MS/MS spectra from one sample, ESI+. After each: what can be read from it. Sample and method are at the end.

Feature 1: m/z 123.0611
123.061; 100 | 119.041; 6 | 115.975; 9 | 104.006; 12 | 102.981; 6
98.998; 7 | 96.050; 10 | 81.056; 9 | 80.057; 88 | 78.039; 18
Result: Losses from the precursor: HCN to 96.050, CH3NO to 78.039. tR 33 s.

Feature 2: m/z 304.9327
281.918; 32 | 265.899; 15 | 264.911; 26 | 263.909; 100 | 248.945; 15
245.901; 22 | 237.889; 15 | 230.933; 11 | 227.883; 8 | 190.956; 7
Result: Reads as inorganic or metal-containing ion. A better scan would help confirm this. tR 33 s.

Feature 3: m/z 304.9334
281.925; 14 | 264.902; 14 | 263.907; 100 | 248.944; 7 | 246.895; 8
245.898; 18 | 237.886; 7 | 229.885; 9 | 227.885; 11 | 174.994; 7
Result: Reads as inorganic or metal-containing ion. A better scan would help confirm this. tR 35 s.

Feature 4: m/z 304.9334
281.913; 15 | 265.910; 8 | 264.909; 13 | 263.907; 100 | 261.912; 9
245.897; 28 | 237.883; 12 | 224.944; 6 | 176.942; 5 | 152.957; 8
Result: Reads as inorganic or metal-containing ion. tR 36 s.

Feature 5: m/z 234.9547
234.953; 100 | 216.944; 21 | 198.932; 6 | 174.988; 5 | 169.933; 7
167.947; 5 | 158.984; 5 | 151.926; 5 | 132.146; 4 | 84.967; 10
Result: Losses from the precursor: H2O to 216.944, 2 H2O to 198.932. tR 38 s.

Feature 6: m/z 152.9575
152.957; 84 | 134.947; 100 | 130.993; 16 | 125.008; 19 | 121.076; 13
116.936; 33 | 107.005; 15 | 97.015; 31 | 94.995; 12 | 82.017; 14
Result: Losses from the precursor: H2O to 134.947, 2 H2O to 116.936. tR 40 s.

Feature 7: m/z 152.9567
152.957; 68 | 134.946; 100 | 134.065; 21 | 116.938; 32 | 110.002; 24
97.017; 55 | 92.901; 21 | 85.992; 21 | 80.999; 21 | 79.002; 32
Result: Losses from the precursor: H2O to 134.946. tR 41 s.

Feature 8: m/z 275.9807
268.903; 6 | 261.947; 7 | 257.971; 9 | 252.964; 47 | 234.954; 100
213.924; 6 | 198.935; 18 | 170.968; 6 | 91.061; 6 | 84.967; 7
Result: Reads as inorganic or metal-containing ion. A better scan would help confirm this. tR 42 s.

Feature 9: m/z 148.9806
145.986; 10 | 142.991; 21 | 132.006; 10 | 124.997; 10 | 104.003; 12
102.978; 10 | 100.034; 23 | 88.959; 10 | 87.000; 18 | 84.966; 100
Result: Reads as inorganic or metal-containing ion. A better scan would help confirm this. tR 43 s.

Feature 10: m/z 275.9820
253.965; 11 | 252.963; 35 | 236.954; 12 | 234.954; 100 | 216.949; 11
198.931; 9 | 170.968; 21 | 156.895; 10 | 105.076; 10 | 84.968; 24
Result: Reads as inorganic or metal-containing ion. A better scan would help confirm this. tR 43 s.

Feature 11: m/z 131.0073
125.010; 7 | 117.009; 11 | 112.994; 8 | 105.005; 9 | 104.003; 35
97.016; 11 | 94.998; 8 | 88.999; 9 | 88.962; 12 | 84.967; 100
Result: Reads as inorganic or metal-containing ion. tR 44 s.

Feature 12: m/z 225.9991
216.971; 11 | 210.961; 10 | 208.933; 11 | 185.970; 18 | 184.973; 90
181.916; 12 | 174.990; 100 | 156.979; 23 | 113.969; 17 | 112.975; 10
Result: Tentative formulas, best first: C9H8NO2S2+ 0.72. The first would be C9H7NO2S2 as [M+H]+. If C9H8NO2S2+: assigned ions: 185.970 C6H4NO2S2+, 184.973 C7H5O2S2+, 156.979 C6H5OS2+. tR 46 s.

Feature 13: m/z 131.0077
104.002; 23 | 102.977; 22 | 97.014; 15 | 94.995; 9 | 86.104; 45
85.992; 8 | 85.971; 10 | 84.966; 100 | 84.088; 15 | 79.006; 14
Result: Reads as inorganic or metal-containing ion. A better scan would help confirm this. tR 47 s.

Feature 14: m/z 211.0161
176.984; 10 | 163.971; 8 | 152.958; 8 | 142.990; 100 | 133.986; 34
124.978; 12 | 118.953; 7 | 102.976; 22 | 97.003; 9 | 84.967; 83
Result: Reads as inorganic or metal-containing ion. tR 48 s.

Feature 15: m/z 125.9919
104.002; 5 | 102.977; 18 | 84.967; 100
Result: Reads as inorganic or metal-containing ion. tR 48 s.

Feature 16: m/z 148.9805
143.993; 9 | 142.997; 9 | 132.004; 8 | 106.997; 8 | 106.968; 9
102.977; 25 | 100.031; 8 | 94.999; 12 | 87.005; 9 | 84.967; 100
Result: Reads as inorganic or metal-containing ion. tR 48 s.

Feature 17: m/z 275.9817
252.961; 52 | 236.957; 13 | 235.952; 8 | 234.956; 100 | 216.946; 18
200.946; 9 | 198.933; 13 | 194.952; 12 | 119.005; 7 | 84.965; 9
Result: Reads as inorganic or metal-containing ion. tR 48 s.

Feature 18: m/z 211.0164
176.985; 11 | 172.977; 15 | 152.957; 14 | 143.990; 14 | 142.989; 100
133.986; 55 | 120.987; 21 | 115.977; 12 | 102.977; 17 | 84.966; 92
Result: Reads as inorganic or metal-containing ion. tR 49 s.

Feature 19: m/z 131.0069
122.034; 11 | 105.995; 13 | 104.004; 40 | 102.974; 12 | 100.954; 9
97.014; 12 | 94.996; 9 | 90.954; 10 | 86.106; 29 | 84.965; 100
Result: Reads as inorganic or metal-containing ion. A better scan would help confirm this. tR 49 s.

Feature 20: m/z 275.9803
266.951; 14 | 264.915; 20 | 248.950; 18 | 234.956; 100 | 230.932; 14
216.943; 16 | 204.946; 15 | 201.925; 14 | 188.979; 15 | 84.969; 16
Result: Reads as inorganic or metal-containing ion. A better scan would help confirm this. tR 49 s.

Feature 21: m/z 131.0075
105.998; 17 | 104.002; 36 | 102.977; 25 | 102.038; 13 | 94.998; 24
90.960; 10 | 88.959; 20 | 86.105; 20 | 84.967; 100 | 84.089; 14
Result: Reads as inorganic or metal-containing ion. A better scan would help confirm this. tR 50 s.

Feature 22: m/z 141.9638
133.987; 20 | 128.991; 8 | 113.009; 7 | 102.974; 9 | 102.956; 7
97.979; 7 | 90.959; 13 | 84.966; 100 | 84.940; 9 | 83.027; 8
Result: Reads as inorganic or metal-containing ion. tR 51 s.

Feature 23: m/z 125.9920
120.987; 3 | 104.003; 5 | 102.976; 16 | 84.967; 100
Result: Reads as inorganic or metal-containing ion. tR 51 s.

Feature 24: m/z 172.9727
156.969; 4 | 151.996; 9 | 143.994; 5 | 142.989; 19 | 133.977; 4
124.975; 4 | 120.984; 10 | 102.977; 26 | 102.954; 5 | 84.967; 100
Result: Reads as inorganic or metal-containing ion. tR 51 s.

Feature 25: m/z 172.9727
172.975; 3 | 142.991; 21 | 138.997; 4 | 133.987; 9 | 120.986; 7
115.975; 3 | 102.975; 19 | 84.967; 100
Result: Reads as inorganic or metal-containing ion. tR 53 s.

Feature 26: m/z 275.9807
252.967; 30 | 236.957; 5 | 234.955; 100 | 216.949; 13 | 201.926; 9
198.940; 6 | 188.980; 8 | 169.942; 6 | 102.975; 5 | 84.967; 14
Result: Reads as inorganic or metal-containing ion. A better scan would help confirm this. tR 53 s.

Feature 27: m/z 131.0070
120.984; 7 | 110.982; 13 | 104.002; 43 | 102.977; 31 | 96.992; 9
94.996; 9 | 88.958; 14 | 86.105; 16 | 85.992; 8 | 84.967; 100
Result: Reads as inorganic or metal-containing ion. A better scan would help confirm this. tR 53 s.

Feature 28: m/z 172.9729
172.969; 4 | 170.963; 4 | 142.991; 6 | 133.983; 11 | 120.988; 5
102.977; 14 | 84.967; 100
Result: Reads as inorganic or metal-containing ion. tR 54 s.

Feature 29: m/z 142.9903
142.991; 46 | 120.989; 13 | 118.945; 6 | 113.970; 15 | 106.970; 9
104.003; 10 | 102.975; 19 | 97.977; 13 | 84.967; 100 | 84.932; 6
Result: Reads as inorganic or metal-containing ion. tR 54 s.

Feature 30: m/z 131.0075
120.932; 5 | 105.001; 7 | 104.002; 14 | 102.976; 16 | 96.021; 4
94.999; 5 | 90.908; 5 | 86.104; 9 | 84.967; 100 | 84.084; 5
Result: Reads as inorganic or metal-containing ion. A better scan would help confirm this. tR 55 s.

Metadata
Acquired on: impact
Method: LC-MS C18 positive ESI, maXis Impact
Run type: blank
